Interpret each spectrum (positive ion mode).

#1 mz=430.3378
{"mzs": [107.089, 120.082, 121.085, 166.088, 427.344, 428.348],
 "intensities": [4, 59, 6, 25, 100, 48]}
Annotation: Tentative composition C27H44NO3+. This scan alone may not settle the call. Some main peaks are unassigned, so the spectrum may be mixed. Eluted at 8.5 min.

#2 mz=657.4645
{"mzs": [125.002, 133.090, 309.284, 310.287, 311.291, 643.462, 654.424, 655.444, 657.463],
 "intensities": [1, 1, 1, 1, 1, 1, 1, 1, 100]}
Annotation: Tentative composition C34H66NaO10+. This scan alone may not settle the call. Eluted at 8.5 min.

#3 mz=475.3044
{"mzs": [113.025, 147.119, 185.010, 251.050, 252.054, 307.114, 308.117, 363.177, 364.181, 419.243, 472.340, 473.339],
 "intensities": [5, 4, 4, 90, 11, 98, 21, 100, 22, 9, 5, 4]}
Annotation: Ion C28H44O4P+, likely [M+H]+ of C28H43O4P; structure open. Eluted at 8.1 min.

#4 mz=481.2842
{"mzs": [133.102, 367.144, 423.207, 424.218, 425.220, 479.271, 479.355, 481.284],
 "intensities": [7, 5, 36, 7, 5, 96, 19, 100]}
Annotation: Ion C32H37N2O2+, likely [M+H]+ of C32H36N2O2; structure open. Eluted at 8.3 min.

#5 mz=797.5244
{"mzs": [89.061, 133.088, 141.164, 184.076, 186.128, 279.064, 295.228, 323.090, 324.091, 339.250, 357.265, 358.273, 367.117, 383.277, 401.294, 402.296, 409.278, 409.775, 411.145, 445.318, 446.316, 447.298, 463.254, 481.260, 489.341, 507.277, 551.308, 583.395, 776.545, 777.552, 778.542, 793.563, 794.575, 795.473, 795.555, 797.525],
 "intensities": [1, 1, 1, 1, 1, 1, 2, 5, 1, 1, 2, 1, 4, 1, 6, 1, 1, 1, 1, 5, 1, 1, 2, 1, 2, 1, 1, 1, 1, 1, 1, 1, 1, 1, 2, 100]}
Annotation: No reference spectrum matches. No confident formula. Fragments with one fitting formula: 141.164 C10H21+, 89.061 C4H9O2+. Eluted at 8.7 min.

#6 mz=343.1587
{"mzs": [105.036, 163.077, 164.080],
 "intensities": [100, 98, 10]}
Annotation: The ion is C20H23O5+. This scan alone may not settle the call. Some main peaks are unassigned, so the spectrum may be mixed. Eluted at 8.3 min.

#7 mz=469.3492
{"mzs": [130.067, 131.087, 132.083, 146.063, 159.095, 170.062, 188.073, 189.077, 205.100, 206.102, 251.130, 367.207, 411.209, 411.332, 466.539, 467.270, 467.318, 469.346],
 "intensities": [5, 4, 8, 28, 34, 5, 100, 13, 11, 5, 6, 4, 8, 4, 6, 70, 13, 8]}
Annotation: Tentative composition C29H45N2O3+. This scan alone may not settle the call. Some main peaks are unassigned, so the spectrum may be mixed. Eluted at 8.3 min.

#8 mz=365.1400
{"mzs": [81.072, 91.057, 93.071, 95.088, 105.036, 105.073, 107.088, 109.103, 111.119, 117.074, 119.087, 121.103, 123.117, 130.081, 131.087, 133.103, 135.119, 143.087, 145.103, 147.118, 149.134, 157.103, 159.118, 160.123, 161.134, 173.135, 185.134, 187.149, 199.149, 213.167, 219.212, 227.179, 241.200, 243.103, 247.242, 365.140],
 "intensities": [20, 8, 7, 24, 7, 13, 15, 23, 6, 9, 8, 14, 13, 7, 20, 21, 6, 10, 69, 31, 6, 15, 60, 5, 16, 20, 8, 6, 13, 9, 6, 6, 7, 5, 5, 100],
 "annotation": ["C6H9+", "", "C7H9+", "", "", "", "", "", "", "", "C9H11+", "C9H13+", "", "", "C10H11+", "C10H13+", "C10H15+", "C11H11+", "C11H13+", "C11H15+", "", "C12H13+", "C12H15+", "", "", "", "C14H17+", "", "", "", "", "", "", "C15H15O3+", "", "C22H21O5+ precursor"]}
Annotation: Tentative composition C22H21O5+. Eluted at 8.7 min.

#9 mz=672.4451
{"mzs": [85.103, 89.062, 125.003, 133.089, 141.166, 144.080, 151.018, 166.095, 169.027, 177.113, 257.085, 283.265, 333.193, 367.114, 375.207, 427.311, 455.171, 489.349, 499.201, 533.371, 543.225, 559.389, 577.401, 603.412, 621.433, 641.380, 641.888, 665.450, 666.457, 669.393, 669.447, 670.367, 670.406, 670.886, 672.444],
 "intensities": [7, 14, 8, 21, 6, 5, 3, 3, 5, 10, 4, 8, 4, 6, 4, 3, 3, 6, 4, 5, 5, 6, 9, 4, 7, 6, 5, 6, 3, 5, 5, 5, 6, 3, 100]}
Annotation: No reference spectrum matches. No confident formula. Fragments with one fitting formula: 141.166 C10H21+, 85.103 C6H13+. Eluted at 8.4 min.

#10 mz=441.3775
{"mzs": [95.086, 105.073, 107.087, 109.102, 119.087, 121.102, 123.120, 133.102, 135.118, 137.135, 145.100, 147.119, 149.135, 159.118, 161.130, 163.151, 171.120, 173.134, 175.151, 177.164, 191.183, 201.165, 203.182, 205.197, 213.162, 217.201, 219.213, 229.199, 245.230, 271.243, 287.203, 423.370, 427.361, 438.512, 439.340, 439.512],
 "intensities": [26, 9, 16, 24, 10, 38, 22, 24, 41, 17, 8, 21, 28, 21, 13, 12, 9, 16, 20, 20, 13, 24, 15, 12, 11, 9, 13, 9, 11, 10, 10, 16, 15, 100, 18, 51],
 "annotation": ["C7H11+", "", "C8H11+", "C8H13+", "C9H11+", "C9H13+", "", "C10H13+", "C10H15+", "", "", "C11H15+", "", "C12H15+", "", "", "", "C13H17+", "", "C13H21+", "", "C15H21+", "C15H23+", "C15H25+", "C16H21+", "", "C16H27+", "", "", "C20H31+", "C19H27O2+", "", "C29H47O2+", "", "", ""]}
Annotation: Ion C30H49O2+, likely [M+H]+ of C30H48O2; structure open. This scan alone may not settle the call. Eluted at 8.3 min.

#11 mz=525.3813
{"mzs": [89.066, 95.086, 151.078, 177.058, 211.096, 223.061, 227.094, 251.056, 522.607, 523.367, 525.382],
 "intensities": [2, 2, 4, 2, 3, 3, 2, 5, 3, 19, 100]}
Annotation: The ion is C28H54NaO7+. This scan alone may not settle the call. Eluted at 8.6 min.

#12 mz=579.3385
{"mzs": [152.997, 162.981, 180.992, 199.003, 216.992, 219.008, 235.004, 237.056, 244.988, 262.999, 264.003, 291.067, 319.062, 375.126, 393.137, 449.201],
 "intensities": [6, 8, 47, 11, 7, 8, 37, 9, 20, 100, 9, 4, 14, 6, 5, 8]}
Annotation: Tentative composition C28H52O10P+. This scan alone may not settle the call. Eluted at 8.2 min.

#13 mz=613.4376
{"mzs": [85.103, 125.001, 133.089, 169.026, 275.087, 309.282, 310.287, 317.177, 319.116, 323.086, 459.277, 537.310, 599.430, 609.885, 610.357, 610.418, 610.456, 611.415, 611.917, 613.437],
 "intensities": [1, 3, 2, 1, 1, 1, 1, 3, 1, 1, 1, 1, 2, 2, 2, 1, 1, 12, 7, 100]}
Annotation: The ion is C32H62NaO9+. Another ion of the same compound would help confirm this. Eluted at 8.6 min.

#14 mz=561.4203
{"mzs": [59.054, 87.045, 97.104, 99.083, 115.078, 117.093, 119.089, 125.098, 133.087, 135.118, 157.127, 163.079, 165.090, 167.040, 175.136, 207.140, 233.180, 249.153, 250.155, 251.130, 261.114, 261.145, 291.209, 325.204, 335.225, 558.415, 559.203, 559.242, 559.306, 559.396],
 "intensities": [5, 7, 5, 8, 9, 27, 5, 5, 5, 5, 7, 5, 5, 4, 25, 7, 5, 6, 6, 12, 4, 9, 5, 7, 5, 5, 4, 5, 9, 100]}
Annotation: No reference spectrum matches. No confident formula. Fragments with one fitting formula: 135.118 C10H15+, 87.045 C4H7O2+. Eluted at 8.1 min.

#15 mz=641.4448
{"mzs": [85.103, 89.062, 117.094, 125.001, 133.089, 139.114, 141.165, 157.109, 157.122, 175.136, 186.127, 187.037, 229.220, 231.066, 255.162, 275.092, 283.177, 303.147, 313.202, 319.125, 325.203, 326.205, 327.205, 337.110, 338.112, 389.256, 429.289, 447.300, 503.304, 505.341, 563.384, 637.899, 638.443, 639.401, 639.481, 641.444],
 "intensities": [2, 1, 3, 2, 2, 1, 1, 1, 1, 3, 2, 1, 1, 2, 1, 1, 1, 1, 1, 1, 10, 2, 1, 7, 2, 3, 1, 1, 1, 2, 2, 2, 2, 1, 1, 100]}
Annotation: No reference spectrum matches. No confident formula. Fragments with one fitting formula: 141.165 C10H21+, 85.103 C6H13+. Eluted at 8.6 min.

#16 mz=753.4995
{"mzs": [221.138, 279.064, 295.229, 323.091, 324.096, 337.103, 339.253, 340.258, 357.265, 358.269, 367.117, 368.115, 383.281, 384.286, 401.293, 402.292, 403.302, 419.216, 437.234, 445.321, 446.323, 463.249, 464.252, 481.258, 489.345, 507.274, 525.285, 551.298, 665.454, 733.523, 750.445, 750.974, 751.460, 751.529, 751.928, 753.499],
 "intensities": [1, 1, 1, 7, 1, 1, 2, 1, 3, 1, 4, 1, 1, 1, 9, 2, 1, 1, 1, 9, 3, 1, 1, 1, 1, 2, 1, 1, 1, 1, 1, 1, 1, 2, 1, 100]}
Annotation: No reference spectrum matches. Ranked ion formulas (unconfirmed): C45H69O9+ (score 0.09, explains 85%). Eluted at 8.6 min.

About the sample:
Species: Homo sapiens
MS platform: maXis
Preparation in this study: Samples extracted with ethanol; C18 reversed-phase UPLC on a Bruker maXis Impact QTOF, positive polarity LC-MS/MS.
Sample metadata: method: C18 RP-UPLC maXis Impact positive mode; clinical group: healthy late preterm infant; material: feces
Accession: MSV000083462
